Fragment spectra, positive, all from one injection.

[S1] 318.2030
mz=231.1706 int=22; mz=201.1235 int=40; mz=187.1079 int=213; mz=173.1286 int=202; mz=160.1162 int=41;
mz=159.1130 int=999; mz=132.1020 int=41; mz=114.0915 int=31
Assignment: C14H28N3O5+; most likely C14H27N3O5 as [M+H]+. No structure assigned. Likely class: Carboxylic acids and derivatives. tR 124 s.
Ranked candidates for C14H27N3O5 [M+H]+: Ser-Val-Leu, CC(C)CC(NC(=O)C(NC(=O)C(N)CO)C(C)C)C(=O)O: 25%; Ser-Val-Ile, CCC(C)C(NC(=O)C(NC(=O)C(N)CO)C(C)C)C(=O)O: 12%; something else: 63%
Peaks: 132.1020 C6H14NO2+; 159.1130 C7H15N2O2+; 173.1286 C8H17N2O2+; 187.1079 C8H15N2O3+; 201.1235 C9H17N2O3+

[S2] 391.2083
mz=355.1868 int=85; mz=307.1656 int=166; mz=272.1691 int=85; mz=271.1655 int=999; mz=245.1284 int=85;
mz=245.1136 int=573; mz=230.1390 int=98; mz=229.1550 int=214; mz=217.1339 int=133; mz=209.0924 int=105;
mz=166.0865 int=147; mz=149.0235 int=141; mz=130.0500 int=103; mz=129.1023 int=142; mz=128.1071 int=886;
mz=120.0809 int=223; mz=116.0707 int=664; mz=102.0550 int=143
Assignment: C17H31N2O8+; most likely C17H30N2O8 as [M+H]+. No structure assigned. A better scan would help confirm this. tR 125 s.
Peaks: 102.0550 C4H8NO2+; 116.0707 C5H10NO2+; 128.1071 C7H14NO+; 130.0500 C5H8NO3+; 149.0235 C8H5O3+; 166.0865 C9H12NO2+; 209.0924 C10H13N2O3+; 229.1550 C11H21N2O3+; 230.1390 C11H20NO4+; 245.1136 C10H17N2O5+; 245.1284 C14H17N2O2+; 271.1655 C13H23N2O4+; 307.1656 C16H23N2O4+ loss of CH8O4; 355.1868 C17H27N2O6+ loss of 2 H2O

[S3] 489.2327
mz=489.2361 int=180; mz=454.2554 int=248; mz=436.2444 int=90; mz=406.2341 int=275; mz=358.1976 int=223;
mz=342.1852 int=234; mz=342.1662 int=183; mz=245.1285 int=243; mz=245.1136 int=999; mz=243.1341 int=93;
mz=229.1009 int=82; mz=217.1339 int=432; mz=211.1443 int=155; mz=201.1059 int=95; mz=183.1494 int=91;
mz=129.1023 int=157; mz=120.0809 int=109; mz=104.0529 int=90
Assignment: Formula: undetermined. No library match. tR 126 s.

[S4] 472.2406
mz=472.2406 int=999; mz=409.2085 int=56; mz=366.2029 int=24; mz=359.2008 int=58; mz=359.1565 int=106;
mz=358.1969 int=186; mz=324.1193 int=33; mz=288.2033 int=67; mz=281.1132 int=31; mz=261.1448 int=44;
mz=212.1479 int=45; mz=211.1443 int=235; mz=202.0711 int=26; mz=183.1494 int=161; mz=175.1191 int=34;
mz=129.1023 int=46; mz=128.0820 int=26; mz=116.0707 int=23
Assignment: C20H34N5O8+; most likely C20H33N5O8 as [M+H]+. No structure assigned. tR 130 s.
Peaks: 116.0707 C5H10NO2+; 128.0820 C5H10N3O+; 175.1191 C6H15N4O2+; 183.1494 C10H19N2O+; 202.0711 C8H12NO5+; 211.1443 C11H19N2O2+; 261.1448 C11H21N2O5+; 281.1132 C13H17N2O5+; 288.2033 C12H26N5O3+; 324.1193 C14H18N3O6+; 358.1969 C16H28N3O6+; 359.1565 C14H23N4O7+; 366.2029 C18H28N3O5+; 409.2085 C19H29N4O6+ loss of CH5NO2; 472.2406 precursor

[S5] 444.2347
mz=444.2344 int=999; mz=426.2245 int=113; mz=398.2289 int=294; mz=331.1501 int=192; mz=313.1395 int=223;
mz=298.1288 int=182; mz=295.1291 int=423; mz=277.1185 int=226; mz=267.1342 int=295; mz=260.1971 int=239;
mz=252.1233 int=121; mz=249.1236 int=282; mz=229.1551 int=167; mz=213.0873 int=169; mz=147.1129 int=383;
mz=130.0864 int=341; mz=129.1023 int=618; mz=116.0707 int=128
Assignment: C20H34N3O8+; most likely C20H33N3O8 as [M+H]+. No structure assigned. tR 130 s.
Peaks: 116.0707 C5H10NO2+; 130.0864 C6H12NO2+; 147.1129 C6H15N2O2+; 213.0873 C9H13N2O4+; 229.1551 C11H21N2O3+; 249.1236 C13H17N2O3+; 252.1233 C13H18NO4+; 260.1971 C12H26N3O3+; 267.1342 C13H19N2O4+; 295.1291 C14H19N2O5+; 298.1288 C14H20NO6+; 313.1395 C14H21N2O6+; 331.1501 C14H23N2O7+; 398.2289 C19H32N3O6+ loss of CH2O2; 426.2245 C20H32N3O7+ loss of H2O; 444.2344 precursor

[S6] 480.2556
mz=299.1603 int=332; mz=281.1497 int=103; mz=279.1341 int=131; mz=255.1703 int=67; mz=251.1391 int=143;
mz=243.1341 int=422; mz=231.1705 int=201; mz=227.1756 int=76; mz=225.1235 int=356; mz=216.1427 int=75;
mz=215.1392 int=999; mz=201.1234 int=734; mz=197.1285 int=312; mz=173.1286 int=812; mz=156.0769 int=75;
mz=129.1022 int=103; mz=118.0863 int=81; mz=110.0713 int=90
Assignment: C20H38N3O10+; most likely C20H37N3O10 as [M+H]+. No structure assigned. tR 132 s.
Peaks: 110.0713 C5H8N3+; 118.0863 C5H12NO2+; 156.0769 C6H10N3O2+; 173.1286 C8H17N2O2+; 197.1285 C10H17N2O2+; 201.1234 C9H17N2O3+; 215.1392 C10H19N2O3+; 225.1235 C11H17N2O3+; 227.1756 C12H23N2O2+; 231.1705 C11H23N2O3+; 243.1341 C11H19N2O4+; 251.1391 C13H19N2O3+; 255.1703 C13H23N2O3+; 299.1603 C14H23N2O5+

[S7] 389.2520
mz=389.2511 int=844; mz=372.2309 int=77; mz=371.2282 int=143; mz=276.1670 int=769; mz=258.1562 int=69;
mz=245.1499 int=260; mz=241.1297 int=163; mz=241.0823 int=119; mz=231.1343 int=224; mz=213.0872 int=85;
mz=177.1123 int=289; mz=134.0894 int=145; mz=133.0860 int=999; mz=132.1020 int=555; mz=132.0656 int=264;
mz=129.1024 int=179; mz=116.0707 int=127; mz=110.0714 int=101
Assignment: Ion formula probably C16H33N6O5+. tR 134 s.
Peaks: 110.0714 C5H8N3+; 116.0707 C5H10NO2+; 132.0656 C5H10NO3+; 132.1020 C6H14NO2+; 133.0860 C6H13O3+; 177.1123 C8H17O4+; 213.0872 C9H13N2O4+; 231.1343 C10H19N2O4+; 241.1297 C10H17N4O3+; 245.1499 C11H21N2O4+; 258.1562 C10H20N5O3+; 276.1670 C10H22N5O4+; 389.2511 precursor

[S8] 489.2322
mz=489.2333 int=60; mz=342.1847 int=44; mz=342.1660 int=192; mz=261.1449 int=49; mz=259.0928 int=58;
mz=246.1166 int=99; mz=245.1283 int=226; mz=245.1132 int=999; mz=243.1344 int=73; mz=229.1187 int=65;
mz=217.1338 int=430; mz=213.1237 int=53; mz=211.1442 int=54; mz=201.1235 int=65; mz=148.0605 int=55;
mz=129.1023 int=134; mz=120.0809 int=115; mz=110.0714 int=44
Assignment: Fragments with one fitting formula: 148.0605 C5H10NO4+. Formula: undetermined. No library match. tR 135 s.

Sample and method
Organism: Paenibacillus sp. OK003
Instrument: Q Exactive
Preparation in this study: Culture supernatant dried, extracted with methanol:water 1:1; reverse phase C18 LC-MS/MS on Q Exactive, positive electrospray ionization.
Material: culture supernatant
Strain: Paenibacillus sp. OK003
Medium: R2A
Method: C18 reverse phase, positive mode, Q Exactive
Extract: methanol-water (1:1)
Dataset: Populus trees 153 microbial isolates
Accession: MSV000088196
